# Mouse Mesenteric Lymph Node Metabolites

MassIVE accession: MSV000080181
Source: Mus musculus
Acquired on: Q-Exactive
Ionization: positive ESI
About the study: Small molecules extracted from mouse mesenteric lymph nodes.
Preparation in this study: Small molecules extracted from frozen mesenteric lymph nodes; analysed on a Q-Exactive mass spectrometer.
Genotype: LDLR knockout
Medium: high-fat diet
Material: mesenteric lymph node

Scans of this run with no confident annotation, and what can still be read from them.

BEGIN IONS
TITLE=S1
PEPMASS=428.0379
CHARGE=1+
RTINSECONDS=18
104.1070 19
126.0222 20
130.0500 20 C5H8NO3+
136.0621 100 C5H6N5+
164.0083 60
169.9859 71
177.0329 20
179.9824 49
185.9600 35
196.8783 27
END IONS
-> Tentative composition C10H16N5O10P2+.

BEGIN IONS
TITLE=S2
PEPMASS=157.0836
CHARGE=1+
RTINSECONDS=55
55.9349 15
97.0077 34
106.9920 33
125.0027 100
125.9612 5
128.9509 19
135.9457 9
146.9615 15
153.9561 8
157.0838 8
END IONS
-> Composition C6H14NaO3+; not identified further. This ion alone may not settle the call. Some main peaks are unassigned, so the spectrum may be mixed.

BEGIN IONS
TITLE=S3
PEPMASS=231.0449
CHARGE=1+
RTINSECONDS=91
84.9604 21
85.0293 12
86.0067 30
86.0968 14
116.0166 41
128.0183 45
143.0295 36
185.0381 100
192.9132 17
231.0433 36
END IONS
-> By mass alone: 85.0293 C4H5O2+.

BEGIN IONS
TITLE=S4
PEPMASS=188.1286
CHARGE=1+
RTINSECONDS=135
83.0856 14 C6H11+
97.1012 29 C7H13+
107.0869 38
124.1124 17 C8H14N+
125.0963 43 C8H13O+
135.0806 29 C9H11O+
142.1248 21
153.0911 22 C9H13O2+
170.1177 100 C9H16NO2+
171.1236 15
END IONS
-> Tentatively 9-amino-9-oxononanoic acid, NC(=O)CCCCCCCC(=O)O (C9H17NO3, [M+H]+). Likely class: Fatty Acyls.
Possible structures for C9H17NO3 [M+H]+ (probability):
  9-amino-9-oxononanoic acid, NC(=O)CCCCCCCC(=O)O, p=0.51
  8-amino-7-oxononanoic acid, CC(N)C(=O)CCCCCC(=O)O, p=0.07
  8-amino-2-methyl-8-oxooctanoic acid, CC(CCCCCC(N)=O)C(=O)O, p=0.05
  something else, p=0.37

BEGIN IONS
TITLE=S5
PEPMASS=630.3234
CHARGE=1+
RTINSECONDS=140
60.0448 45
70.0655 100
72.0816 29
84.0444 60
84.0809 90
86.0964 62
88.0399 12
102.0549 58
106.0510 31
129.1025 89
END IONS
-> By mass alone: 102.0549 C4H8NO2+, 88.0399 C3H6NO2+, 86.0964 C5H12N+, 84.0809 C5H10N+, 84.0444 C4H6NO+, 72.0816 C4H10N+, 70.0655 C4H8N+, 60.0448 C2H6NO+. Often a marker: 86.0964 (leucine or isoleucine immonium), 84.0809 (lysine or pipecolate immonium), 84.0444 (glutamate or glutamine fragment); isomers are possible.

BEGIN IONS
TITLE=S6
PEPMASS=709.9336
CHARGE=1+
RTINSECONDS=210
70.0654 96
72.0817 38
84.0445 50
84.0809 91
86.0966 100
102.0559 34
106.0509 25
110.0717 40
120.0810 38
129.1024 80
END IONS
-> By mass alone: 120.0810 C8H10N+, 106.0509 C3H8NO3+, 102.0559 C4H8NO2+, 86.0966 C5H12N+, 84.0809 C5H10N+, 84.0445 C4H6NO+, 72.0817 C4H10N+, 70.0654 C4H8N+. Often a marker: 120.0810 (phenylalanine immonium), 86.0966 (leucine or isoleucine immonium), 84.0809 (lysine or pipecolate immonium); isomers are possible.

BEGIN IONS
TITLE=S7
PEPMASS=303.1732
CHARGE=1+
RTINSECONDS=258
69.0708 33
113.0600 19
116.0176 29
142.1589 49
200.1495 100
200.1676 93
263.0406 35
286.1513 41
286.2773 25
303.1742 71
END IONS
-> Composition C14H27N2O3S+; not identified further.

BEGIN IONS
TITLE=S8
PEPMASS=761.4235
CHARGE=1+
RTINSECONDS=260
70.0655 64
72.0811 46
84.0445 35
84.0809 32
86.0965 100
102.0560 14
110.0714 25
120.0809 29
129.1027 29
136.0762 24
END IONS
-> By mass alone: 136.0762 C8H10NO+, 129.1027 C6H13N2O+, 120.0809 C8H10N+, 102.0560 C4H8NO2+, 86.0965 C5H12N+, 84.0809 C5H10N+, 84.0445 C4H6NO+, 72.0811 C4H10N+, 70.0655 C4H8N+. Often a marker: 136.0762 (tyrosine immonium), 120.0809 (phenylalanine immonium), 86.0965 (leucine or isoleucine immonium); isomers are possible.

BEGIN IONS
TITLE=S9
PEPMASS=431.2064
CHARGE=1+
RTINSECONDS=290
69.0338 4 C4H5O+
107.0856 4 C8H11+
119.0857 34 C9H11+
129.0546 5 C6H9O3+
133.0650 100 C9H9O+
134.0684 10
135.0806 14 C9H11O+
147.0671 3
151.0773 3
279.1227 4
END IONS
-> Tentative composition C24H31O7+.

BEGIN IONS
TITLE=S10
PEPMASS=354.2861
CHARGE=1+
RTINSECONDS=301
59.0496 14 C3H7O+
81.0705 5 C6H9+
87.0449 6 C4H7O2+
93.0706 3
95.0860 4 C7H11+
103.0754 100 C5H11O2+
104.0799 6
163.1339 3
301.2211 3
308.8999 14
END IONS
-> Tentatively CCCCOCCOCCOCOCCOCCOCCCC (C17H36O6, [M+NH4]+).
Possible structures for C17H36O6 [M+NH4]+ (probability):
  CCCCOCCOCCOCOCCOCCOCCCC, p=0.53
  CC(C)COCCOCCOCOCCOCCOCC(C)C, p=0.06
  something else, p=0.41

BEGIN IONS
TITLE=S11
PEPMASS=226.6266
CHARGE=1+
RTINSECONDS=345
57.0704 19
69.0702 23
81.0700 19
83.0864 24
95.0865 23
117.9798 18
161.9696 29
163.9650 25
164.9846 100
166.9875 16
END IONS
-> Unknown.

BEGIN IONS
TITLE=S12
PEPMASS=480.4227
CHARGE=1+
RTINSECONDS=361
57.0703 25 C4H9+
71.0858 28 C5H11+
85.1012 22 C6H13+
89.0597 100
133.0861 46
155.0104 18
183.0418 39
239.1487 15 C10H23O6+
337.2726 16
463.4004 13 C26H55O6+
END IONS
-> Tentatively 2-[2-[2-[2-(2-hexadecoxyethoxy)ethoxy]ethoxy]ethoxy]ethanol, CCCCCCCCCCCCCCCCOCCOCCOCCOCCOCCO or a related isomer (C26H54O6, [M+NH4]+).
Possible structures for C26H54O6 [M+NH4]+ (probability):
  2-[2-[2-[2-(2-hexadecoxyethoxy)ethoxy]ethoxy]ethoxy]ethanol, CCCCCCCCCCCCCCCCOCCOCCOCCOCCOCCO, p=0.43
  something else, p=0.57

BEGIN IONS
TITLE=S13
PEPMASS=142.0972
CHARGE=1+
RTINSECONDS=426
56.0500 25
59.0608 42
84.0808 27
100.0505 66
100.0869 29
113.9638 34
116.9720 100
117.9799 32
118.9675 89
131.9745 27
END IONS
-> Tentative composition C6H12N3O+. Some main peaks are unassigned, so the spectrum may be mixed.

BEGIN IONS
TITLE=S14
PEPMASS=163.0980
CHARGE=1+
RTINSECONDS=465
54.0344 41 C3H4N+
72.9374 32
81.0449 44 C4H5N2+
82.0527 48
113.9639 100
122.0716 85 C6H8N3+
123.0792 46 C6H9N3+•
131.9745 61
148.0872 36
163.0978 92 precursor
END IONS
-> Composition C8H11N4+; not identified further.

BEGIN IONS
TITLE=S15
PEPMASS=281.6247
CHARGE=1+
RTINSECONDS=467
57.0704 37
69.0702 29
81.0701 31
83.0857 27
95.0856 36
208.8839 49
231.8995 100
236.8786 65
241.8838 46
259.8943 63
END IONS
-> By mass alone: 81.0701 C6H9+, 69.0702 C5H9+, 57.0704 C4H9+.

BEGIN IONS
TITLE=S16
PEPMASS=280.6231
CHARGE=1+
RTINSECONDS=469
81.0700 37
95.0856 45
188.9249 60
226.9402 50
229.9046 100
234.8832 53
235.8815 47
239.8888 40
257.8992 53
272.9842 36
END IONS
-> Reads as inorganic or metal-containing ion.

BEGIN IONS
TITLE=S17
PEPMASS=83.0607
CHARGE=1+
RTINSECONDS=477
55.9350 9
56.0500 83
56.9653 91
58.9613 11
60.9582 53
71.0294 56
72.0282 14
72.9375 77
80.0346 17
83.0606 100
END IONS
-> Composition C4H7N2+; not identified further. A better scan would help confirm this. Some main peaks are unassigned, so the spectrum may be mixed.

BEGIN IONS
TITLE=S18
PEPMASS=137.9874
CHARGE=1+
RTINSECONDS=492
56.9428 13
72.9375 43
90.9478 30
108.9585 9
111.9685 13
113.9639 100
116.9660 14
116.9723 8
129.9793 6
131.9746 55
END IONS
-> Reads as inorganic or metal-containing ion.

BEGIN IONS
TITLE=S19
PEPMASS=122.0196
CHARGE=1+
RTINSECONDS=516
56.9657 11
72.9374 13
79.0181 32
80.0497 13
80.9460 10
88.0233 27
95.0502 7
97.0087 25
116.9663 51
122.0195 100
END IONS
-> Unassigned.
